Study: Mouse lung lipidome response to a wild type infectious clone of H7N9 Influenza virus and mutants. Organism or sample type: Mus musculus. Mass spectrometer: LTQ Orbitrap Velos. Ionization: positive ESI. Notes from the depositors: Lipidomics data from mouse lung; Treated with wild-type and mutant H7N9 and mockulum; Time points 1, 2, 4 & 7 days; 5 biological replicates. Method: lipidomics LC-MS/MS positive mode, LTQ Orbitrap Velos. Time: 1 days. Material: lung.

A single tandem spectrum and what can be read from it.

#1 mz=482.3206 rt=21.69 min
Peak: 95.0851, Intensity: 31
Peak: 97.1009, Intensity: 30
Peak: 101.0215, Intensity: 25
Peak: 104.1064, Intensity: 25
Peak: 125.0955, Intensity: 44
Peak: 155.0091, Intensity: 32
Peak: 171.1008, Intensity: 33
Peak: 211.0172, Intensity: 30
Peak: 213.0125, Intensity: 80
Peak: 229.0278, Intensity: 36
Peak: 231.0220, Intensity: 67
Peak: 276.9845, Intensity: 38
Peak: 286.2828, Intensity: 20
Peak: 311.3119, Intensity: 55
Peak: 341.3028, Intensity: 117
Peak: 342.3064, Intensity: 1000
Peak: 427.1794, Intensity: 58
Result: Ion formula probably C23H49NO7P+. Another ion of the same compound would help confirm this.
